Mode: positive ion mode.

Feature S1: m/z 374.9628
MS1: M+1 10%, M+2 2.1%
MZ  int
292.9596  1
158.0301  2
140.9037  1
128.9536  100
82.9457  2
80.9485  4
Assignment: Candidate ion formulas, none certain: C7H9N2O12P2+, score 0.22. tR 20 s.

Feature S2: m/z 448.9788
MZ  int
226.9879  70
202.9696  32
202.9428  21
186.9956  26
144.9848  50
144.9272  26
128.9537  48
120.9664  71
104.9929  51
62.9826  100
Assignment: Likely inorganic or metal-containing ion. Estimated probability 0.80. The spectrum may be mixed. tR 21 s.

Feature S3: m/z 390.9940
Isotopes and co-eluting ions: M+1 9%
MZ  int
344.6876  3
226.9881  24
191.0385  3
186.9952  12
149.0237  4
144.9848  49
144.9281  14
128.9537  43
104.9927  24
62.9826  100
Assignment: Likely inorganic or metal-containing ion. Estimated probability 0.80. tR 21 s.

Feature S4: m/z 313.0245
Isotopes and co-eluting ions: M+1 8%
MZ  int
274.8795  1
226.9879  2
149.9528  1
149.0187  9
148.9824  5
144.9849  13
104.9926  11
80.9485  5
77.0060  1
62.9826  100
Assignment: Likely inorganic or metal-containing ion. Estimated probability 0.80. tR 22 s.

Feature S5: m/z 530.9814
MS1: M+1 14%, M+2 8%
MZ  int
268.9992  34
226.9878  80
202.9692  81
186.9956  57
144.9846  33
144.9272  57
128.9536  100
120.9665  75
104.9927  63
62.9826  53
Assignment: Likely inorganic or metal-containing ion. Estimated probability 0.80. tR 22 s.

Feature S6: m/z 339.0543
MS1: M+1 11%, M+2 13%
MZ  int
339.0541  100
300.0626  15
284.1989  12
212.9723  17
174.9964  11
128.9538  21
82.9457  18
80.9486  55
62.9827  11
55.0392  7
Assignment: Likely inorganic or metal-containing ion. Estimated probability 0.80. tR 22 s.

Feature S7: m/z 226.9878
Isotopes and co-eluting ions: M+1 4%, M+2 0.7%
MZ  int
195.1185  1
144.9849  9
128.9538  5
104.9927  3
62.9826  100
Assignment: Likely salt cluster ion: C4H7O5Na4+. Estimated probability 0.97. tR 23 s.

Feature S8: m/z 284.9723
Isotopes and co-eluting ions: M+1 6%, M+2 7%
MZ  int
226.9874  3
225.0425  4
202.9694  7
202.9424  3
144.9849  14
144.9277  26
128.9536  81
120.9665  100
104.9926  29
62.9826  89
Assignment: Likely inorganic or metal-containing ion. Estimated probability 0.80. tR 23 s.

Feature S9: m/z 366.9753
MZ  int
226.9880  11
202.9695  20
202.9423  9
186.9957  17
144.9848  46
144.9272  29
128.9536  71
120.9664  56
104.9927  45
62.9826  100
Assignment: Likely inorganic or metal-containing ion. Estimated probability 0.80. The spectrum may be mixed. tR 23 s.

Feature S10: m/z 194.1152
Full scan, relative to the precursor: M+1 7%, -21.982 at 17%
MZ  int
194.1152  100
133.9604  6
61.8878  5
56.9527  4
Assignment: Best ion formula, uncertain: C9H17NNaO2+. This scan alone may not settle the call. tR 23 s.

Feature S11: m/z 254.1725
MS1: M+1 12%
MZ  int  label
254.1727  24  C12H25NNaO3+ (precursor)
222.1464  100  C11H21NNaO2+
162.6549  6
112.5605  6
110.9459  6
77.8385  5
75.4265  5
68.8497  5
55.5920  5
Assignment: Best ion formula, uncertain: C12H25NNaO3+. This scan alone may not settle the call. Estimated probability 0.70. tR 23 s.

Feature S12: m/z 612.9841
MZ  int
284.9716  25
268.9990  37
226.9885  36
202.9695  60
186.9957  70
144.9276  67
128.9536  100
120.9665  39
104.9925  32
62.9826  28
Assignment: Likely inorganic or metal-containing ion. Estimated probability 0.80. The spectrum may be mixed. tR 23 s.

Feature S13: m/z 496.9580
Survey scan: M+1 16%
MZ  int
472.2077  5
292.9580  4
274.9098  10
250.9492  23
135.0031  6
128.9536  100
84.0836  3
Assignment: Likely inorganic or metal-containing ion. Estimated probability 0.80. tR 23 s.

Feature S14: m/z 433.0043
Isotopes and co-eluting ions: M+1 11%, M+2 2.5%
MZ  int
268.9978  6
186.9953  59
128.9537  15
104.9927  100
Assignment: Likely salt cluster ion: C10H15O10Na6+. Estimated probability 0.87. tR 24 s.

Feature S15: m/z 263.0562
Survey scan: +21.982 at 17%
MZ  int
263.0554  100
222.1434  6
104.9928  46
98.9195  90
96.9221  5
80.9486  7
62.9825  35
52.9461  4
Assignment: Likely inorganic or metal-containing ion. Estimated probability 0.80. tR 24 s.

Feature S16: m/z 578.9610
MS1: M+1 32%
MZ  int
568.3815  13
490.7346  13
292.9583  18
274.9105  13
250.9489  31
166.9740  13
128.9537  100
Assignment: Likely inorganic or metal-containing ion. Estimated probability 0.80. tR 24 s.

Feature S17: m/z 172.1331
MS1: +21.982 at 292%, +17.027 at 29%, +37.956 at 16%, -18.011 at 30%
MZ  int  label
172.1334  97  C9H18NO2+ (precursor)
154.1229  100  C9H16NO+
145.9196  34
109.1015  65  C8H13+
67.0550  29  C5H7+
Assignment: Likely formula C9H17NO2 ([M+H]+, ion C9H18NO2+). Estimated probability 0.79. tR 25 s.
Chance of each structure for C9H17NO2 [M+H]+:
36% gabapentin, NCC1(CC(=O)O)CCCCC1
64% not listed

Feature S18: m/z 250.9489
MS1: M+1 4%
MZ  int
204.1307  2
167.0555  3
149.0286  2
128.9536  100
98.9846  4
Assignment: Likely inorganic or metal-containing ion. This scan alone may not settle the call. Estimated probability 0.78. tR 25 s.

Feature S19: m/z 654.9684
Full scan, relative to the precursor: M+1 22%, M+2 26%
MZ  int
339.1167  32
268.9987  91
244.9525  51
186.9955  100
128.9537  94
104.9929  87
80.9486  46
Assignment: Likely salt cluster ion: C14H21O14ClNa9+. Estimated probability 0.92. tR 26 s.

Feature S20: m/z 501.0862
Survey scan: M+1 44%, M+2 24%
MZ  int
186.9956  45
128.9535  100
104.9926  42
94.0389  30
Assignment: Composition C23H21F3KN2O3S+; not identified further. Another ion of the same compound would help confirm this. tR 26 s.

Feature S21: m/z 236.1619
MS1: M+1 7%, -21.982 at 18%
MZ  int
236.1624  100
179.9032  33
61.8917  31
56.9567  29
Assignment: Best ion formula, uncertain: C12H23NNaO2+. Another ion of the same compound would help confirm this. tR 26 s.

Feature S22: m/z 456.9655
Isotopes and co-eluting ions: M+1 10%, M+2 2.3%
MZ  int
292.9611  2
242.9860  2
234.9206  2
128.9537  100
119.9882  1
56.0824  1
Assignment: Likely inorganic or metal-containing ion. This scan alone may not settle the call. Estimated probability 0.78. tR 27 s.

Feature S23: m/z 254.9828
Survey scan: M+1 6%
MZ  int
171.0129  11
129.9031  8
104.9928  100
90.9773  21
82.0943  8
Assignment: Likely salt cluster ion: C5H7O6Na4+. Estimated probability 0.97. tR 27 s.

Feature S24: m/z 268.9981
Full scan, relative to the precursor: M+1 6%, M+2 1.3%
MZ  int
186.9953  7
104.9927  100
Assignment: Likely salt cluster ion: C6H9O6Na4+. Estimated probability 0.97. tR 28 s.

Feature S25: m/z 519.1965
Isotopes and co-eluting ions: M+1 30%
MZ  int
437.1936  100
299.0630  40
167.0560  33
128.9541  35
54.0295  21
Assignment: Likely siloxane background ion. This scan alone may not settle the call. Estimated probability 0.93. tR 30 s.

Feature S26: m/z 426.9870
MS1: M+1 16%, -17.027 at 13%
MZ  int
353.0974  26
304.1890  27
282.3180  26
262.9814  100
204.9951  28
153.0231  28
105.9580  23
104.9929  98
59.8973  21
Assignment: Likely inorganic or metal-containing ion. This scan alone may not settle the call. Estimated probability 0.78. tR 30 s.

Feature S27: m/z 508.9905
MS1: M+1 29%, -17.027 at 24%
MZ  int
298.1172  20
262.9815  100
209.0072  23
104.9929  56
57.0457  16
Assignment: Likely inorganic or metal-containing ion. This scan alone may not settle the call. Estimated probability 0.78. tR 30 s.

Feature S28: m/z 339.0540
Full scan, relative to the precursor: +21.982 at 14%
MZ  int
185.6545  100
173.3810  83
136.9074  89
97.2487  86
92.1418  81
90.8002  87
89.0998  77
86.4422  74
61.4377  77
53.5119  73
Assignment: Likely inorganic or metal-containing ion. This scan alone may not settle the call. Estimated probability 0.78. tR 32 s.

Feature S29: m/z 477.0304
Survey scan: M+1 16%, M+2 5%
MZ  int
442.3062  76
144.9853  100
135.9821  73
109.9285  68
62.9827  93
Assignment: Likely inorganic or metal-containing ion. Estimated probability 0.65. tR 32 s.

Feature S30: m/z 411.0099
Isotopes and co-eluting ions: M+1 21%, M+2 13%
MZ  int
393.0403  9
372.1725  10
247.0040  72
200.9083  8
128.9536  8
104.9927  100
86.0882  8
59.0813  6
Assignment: Candidate ion formulas, none certain: C10H13N4O10P2+, score 0.58. Top candidate: [M+H]+ of C10H12N4O10P2. tR 33 s.

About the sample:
Organism or sample type: Homo sapiens
Instrument: Thermo Scientific Q Exactive Orbitrap
Study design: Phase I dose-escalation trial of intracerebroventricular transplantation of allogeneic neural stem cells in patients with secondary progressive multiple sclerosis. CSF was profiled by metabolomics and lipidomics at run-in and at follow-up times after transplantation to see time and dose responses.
Time: run-in end (before transplantation)
Method: lipidomics positive mode
Treatment: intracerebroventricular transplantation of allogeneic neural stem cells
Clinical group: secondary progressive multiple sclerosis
Material: cerebrospinal fluid
Dataset: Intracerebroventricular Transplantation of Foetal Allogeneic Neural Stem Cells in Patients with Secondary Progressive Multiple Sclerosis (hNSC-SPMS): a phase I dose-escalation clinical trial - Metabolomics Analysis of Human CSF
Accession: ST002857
